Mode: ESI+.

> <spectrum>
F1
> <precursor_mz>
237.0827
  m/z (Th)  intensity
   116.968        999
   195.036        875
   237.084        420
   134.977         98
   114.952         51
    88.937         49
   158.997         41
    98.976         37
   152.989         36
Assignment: Likely calcium adduct ion: CaC8H21O3S+. Eluted at 308 s.

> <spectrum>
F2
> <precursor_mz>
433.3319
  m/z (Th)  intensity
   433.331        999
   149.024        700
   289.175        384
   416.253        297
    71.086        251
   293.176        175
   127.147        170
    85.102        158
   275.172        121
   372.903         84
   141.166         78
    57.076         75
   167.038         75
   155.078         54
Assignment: Composition C27H45O4+; not identified further. This scan alone may not settle the call. Eluted at 309 s.

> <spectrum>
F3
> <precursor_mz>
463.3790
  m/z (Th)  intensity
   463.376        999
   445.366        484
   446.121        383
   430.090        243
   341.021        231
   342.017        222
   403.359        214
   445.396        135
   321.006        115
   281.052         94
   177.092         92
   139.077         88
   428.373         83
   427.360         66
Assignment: Tentative composition C29H51O4+. This scan alone may not settle the call. Eluted at 309 s.

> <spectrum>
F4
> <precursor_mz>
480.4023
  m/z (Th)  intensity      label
   445.369        999
   480.404        446 C27H55NNaO4+ (precursor)
   463.381        182
   139.076         62 C8H11O2+
   307.301         58 C21H39O+
   289.289         55
   427.361         54
   417.374         42
   174.151         31
   177.092         21
Assignment: C27H55NNaO4+; most likely C27H55NO4 as [M+Na]+. No structure assigned. Likely class: Fatty Acyls. Another ion of the same compound would help confirm this. Eluted at 309 s.

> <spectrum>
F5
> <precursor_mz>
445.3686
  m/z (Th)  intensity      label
   445.368        999 C29H49O3+ (precursor)
   307.300        164 C21H39O+
   139.073        107
   289.288         73  C21H37+
   427.367         69
   417.374         65 C28H49O2+ (CO lost)
   165.092         52 C10H13O2+
   219.134         47
   217.123         42 C14H17O2+
   135.116         34  C10H15+
   305.216         30
   177.090         30 C11H13O2+
   341.012         30
   153.167         29
Assignment: Tentative composition C29H49O3+. Eluted at 311 s.

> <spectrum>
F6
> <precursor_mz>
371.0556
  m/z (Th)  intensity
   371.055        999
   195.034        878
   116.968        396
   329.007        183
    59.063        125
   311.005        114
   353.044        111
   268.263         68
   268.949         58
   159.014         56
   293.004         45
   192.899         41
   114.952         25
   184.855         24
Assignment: Likely metal adduct ion. Eluted at 316 s.

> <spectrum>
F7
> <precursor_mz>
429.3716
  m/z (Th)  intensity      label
   165.092        999 C10H13O2+
   429.370        606 C29H49O2+ (precursor)
   371.051        117
   205.125         87
   195.038         75
   179.109         64
   371.330         33
   383.323         33
    59.062         30
   268.270         27
   383.346         26
   177.089         24
   137.091         23
Assignment: Composition C29H49O2+; not identified further. This scan alone may not settle the call. Eluted at 321 s.

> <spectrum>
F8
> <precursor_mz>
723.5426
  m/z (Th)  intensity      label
   723.541        999 C39H77N2NaO6P+ (precursor)
   664.468        332 C36H68NNaO6P+ (C3H9N lost)
   540.475        244
   721.216          8
   146.981          7
Assignment: A weak lead: SM 34:2;O2, C39H77N2O6P, [M+Na]+. Eluted at 324 s.

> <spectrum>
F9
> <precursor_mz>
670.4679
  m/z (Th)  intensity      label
   653.443        999 C40H61O7+ (NH3 lost)
   670.469        407 C40H64NO7+ (precursor)
   119.086        243   C9H11+
   519.370         48 C31H51O6+
   533.362         31
   385.296         30
Assignment: C40H64NO7+; most likely C40H60O7 as [M+NH4]+. No structure assigned. Eluted at 330 s.
Structure candidates for C40H60O7 [M+NH4]+, most likely first: 0.30 CCCCCCCCCCCCCCCCCC(=O)OCC(O)C1OC(c2ccc(C)cc2)OC2COC(c3ccc(C)cc3)OC21 | 0.03 CCCCCCCCCCCCCCCCCC(=O)OCC(O)C1OC(c2ccc(C)c(C)c2)OC2COC(c3ccccc3)OC21 (in silico) | 0.03 CCCCCCCCCCCCCCCC(=O)OCC(O)C1OC(c2ccc(CC)cc2)OC2COC(c3ccc(CC)cc3)OC21 (in silico) | 0.64 not listed

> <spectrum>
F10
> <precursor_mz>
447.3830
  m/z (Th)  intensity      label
   429.374        999 C29H49O2+ (H2O lost)
   165.091        219 C10H13O2+
   195.035        179
   253.090        144
   149.023         68
   447.386         62 C29H51O3+ (precursor)
   163.112         41 C11H15O+
   205.124         35
    59.062         34
   166.094         34
   116.968         34
   371.051         30
    71.086         30
   389.072         30
Assignment: Tentatively Tocopherylquinone, CC1=C(C)C(=O)C(CCC(C)(O)CCCC(C)CCCC(C)CCCC(C)C)=C(C)C1=O or a related isomer (C29H50O3, [M+H]+). Likely class: Prenol lipids. Eluted at 334 s.
Structure candidates for C29H50O3 [M+H]+, most likely first: 0.34 Tocopherylquinone, CC1=C(C)C(=O)C(CCC(C)(O)CCCC(C)CCCC(C)CCCC(C)C)=C(C)C1=O | 0.21 Cc1c(C)c2c(c(C)c1O)CCC(C)(CCCC(C)CCCC(C)CCCC(C)(C)O)O2 | 0.09 Cc1c(O)c(C)c2c(c1CO)OC(C)(CCCC(C)CCCC(C)CCCC(C)C)CC2 | 0.08 Cc1c(C)c2c(c(C)c1O)CCC(C)(CCCC(C)CC(O)CC(C)CCCC(C)C)O2 | 0.04 13-hydroxy-alpha-tocopherol, Cc1c(C)c2c(c(C)c1O)CCC(C)(CCCC(C)CCCC(C)CCCC(C)CO)O2 | 0.24 not listed

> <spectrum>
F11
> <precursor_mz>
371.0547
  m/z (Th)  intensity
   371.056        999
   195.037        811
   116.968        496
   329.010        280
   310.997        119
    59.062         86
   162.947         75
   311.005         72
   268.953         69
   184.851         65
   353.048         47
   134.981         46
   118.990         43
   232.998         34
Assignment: Likely metal adduct ion. Eluted at 336 s.

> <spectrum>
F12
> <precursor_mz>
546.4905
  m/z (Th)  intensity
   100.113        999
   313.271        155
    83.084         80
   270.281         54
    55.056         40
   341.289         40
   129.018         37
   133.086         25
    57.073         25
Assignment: Fragments with one fitting formula: 100.113 C6H14N+. Formula candidates: C35H64NO3+ (49% of fragment height). Eluted at 336 s.

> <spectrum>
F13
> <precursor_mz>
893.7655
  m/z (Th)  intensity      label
   429.371        999 C29H49O2+
   616.529        238
   430.375        181
   165.090        156 C10H13O2+
   876.551        127
   876.607         76
   778.554         72
   699.540         68
   711.551         65
   614.516         57
   711.532         51
   447.404         51 C26H55O5+
   446.408         51
   166.095         49
Assignment: Tentative composition C58H101O6+. Eluted at 338 s.

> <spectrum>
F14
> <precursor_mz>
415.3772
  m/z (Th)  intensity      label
   397.370        999 C25H49O3+ (H2O lost)
   323.328        282
   364.761        199
    95.083        131
   162.948        101
    71.087         75
   222.018         59
   119.086         54   C9H11+
    97.102         49   C7H13+
    83.089         27
    59.063         23
Assignment: A weak lead: MG 22:0, C25H50O4, [M+H]+. This scan alone may not settle the call. Eluted at 339 s.

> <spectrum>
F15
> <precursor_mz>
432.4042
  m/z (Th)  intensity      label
   397.367        999 C25H49O3+ (H2O + NH3 lost)
   415.378        588 C25H51O4+ (NH3 lost)
   323.332        159 C22H43O+
   432.404        136 C25H54NO4+ (precursor)
   305.321         57  C22H41+
   341.343         49 C22H45O2+ (C3H9NO2 lost)
   415.263         47
   109.100         28
    57.072         26
    71.088         26
   414.346         25
   415.245         24
    95.086         23
   238.089         20
Assignment: A weak lead: MG 22:0, C25H50O4, [M+NH4]+. Eluted at 339 s.

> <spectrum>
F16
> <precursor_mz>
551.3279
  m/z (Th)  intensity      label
   551.327        999 C34H48O4P+ (precursor)
   439.202        953 C26H32O4P+
   383.140        424 C22H24O4P+
   495.259        332
   327.080        233 C18H16O4P+
   495.278        183
   379.402         70
   195.037         40
   340.297         27
   469.380         21
Assignment: Tentatively bis(2,4-ditert-butylphenyl) phenyl phosphate, CC(C)(C)c1ccc(OP(=O)(Oc2ccccc2)Oc2ccc(C(C)(C)C)cc2C(C)(C)C)c(C(C)(C)C)c1 (C34H47O4P, [M+H]+). Eluted at 347 s.
Structure candidates for C34H47O4P [M+H]+, most likely first: 0.54 bis(2,4-ditert-butylphenyl) phenyl phosphate, CC(C)(C)c1ccc(OP(=O)(Oc2ccccc2)Oc2ccc(C(C)(C)C)cc2C(C)(C)C)c(C(C)(C)C)c1 | 0.46 not listed

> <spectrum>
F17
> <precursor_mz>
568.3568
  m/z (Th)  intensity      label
   551.328        999 C34H48O4P+ (NH3 lost)
   439.201        524
   495.267        470 C30H40O4P+ (C4H11N lost)
   383.140        158 C22H24O4P+
   568.354        100 C34H51NO4P+ (precursor)
   327.077         87 C18H16O4P+
Assignment: C34H51NO4P+; most likely C34H47O4P as [M+NH4]+. No structure assigned. Eluted at 347 s.
Structure candidates for C34H47O4P [M+NH4]+, most likely first: 0.22 bis(2,4-ditert-butylphenyl) phenyl phosphate, CC(C)(C)c1ccc(OP(=O)(Oc2ccccc2)Oc2ccc(C(C)(C)C)cc2C(C)(C)C)c(C(C)(C)C)c1 | 0.12 CC(C)(C)c1ccc(OP(=O)(Oc2ccc(C(C)(C)C)cc2)Oc2ccc(C(C)(C)C)cc2C(C)(C)C)cc1 (in silico) | 0.66 not listed

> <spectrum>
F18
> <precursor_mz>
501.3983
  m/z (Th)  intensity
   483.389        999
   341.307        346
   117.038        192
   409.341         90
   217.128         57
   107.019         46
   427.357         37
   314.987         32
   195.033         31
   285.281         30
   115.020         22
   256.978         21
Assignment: Losses from the precursor: H2O to 483.389. Formula candidates: C29H57O4S+ (57% of fragment height). If right, neutral C29H56O4S, [M+H]+. Under C29H57O4S+: fragments: 483.389 C29H55O3S+, 341.307 C21H41O3+, 117.038 C5H9OS+. Eluted at 349 s.

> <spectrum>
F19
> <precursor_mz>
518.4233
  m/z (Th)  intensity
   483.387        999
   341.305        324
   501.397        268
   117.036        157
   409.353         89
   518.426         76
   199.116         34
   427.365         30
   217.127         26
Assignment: Losses from the precursor: NH3 to 501.397, H2O + NH3 to 483.387. Formula candidates: C29H60NO4S+ (96% of fragment height); C32H56NO4+ (66% of fragment height). Under C29H60NO4S+: main product ions: 501.397 C29H57O4S+, 483.387 C29H55O3S+, 409.353 C26H49OS+, 341.305 C21H41O3+, 117.036 C5H9OS+. Eluted at 350 s.

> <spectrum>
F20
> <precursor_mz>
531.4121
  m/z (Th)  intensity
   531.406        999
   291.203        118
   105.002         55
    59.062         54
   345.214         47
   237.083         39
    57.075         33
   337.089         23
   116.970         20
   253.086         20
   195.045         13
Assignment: Tentative composition C30H59O5S+. This scan alone may not settle the call. Eluted at 350 s.

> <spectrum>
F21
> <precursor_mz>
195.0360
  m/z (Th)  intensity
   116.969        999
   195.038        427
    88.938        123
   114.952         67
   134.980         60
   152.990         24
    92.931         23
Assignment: Likely inorganic or metal-containing ion. Eluted at 351 s.

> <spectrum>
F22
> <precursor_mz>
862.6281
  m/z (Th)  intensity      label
   844.616        999 C46H86NO12+ (H2O lost)
   520.509        971 C34H66NO2+
   862.623        887 C46H88NO13+ (precursor)
   264.268        299 C18H34N+
   804.554        263
   538.521        172 C34H68NO3+
   502.497        142 C34H64NO+
   682.563         55 C40H76NO7+
   282.278         34
   490.496         27
   184.073         26
   252.267         25
   802.539         20
Assignment: A weak lead: Hex2Cer 34:1;O2, C46H87NO13, [M+H]+. Eluted at 355 s.

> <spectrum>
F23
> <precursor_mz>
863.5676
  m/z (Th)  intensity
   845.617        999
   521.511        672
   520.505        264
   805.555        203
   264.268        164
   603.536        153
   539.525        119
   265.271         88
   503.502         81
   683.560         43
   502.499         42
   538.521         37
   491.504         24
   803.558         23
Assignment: Tentative composition C45H84O13P+. Eluted at 356 s.

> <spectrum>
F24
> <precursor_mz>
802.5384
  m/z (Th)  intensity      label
   802.537        999 C44H78NNaO8P+ (precursor)
   743.462        184 C41H69NaO8P+ (C3H9N lost)
   619.470        176
   780.553         17
   597.489         16
   781.557         16
   184.073         10
   146.981          8 C2H5NaO4P+
   799.946          5
   313.274          5
Assignment: Likely the lipid PC 36:5 (C44H78NO8P, [M+Na]+). Eluted at 358 s.

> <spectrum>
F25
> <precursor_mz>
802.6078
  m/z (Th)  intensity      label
   744.555        999 C41H79NO8P+ (C2H6N2 lost)
   619.470        682 C34H68O7P+
   743.464        663
   184.074        202 C5H15NO4P+
   597.489         65
   781.561         46
   780.555         38
   146.982         33
   799.962         23
Assignment: Tentative composition C43H85N3O8P+. Another ion of the same compound would help confirm this. Eluted at 368 s.

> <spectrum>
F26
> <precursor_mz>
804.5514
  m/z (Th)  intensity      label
   804.551        999 C44H80NNaO8P+ (precursor)
   745.478        139 C41H71NaO8P+ (C3H9N lost)
   621.485        111
   184.074         31
   746.561         21
   599.503         21
   146.983          8 C2H5NaO4P+
   801.978          6
Assignment: C44H80NNaO8P+; most likely C44H80NO8P as [M+Na]+. No structure assigned. Likely class: Glycerophospholipids. Eluted at 368 s.

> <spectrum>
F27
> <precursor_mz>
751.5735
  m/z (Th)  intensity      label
   751.573        999 C41H81N2NaO6P+ (precursor)
   692.498        263 C38H72NNaO6P+ (C3H9N lost)
   568.506        188
Assignment: Lipid SM 36:2;O2 (C41H81N2O6P, [M+Na]+); chains and positions are not fixed. Eluted at 370 s.

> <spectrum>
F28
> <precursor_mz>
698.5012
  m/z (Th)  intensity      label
   681.473        999 C42H65O7+ (NH3 lost)
   698.501        383 C42H68NO7+ (precursor)
   119.086        227   C9H11+
   547.398         50 C33H55O6+
   413.328         31
   561.379         22
Assignment: Tentative composition C42H68NO7+. Eluted at 375 s.
Structure candidates for C42H64O7 [M+NH4]+, most likely first: 0.14 CCCCCCCCCCCCCCCCCC(=O)OCC(O)C1OC(c2ccc(C)c(C)c2)OC2COC(c3ccc(C)c(C)c3)OC21 | 0.86 not listed

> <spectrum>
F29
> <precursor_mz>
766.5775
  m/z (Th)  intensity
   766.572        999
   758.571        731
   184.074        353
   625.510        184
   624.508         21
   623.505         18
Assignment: Composition C44H81NO7P+; not identified further. Eluted at 382 s.

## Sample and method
Organism: Homo sapiens
Study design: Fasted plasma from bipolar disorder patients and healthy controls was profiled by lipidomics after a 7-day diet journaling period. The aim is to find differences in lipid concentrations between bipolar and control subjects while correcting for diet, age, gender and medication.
Sample: material: fasted plasma; method: positive mode QTOF; clinical group: bipolar disorder (type I)
Study: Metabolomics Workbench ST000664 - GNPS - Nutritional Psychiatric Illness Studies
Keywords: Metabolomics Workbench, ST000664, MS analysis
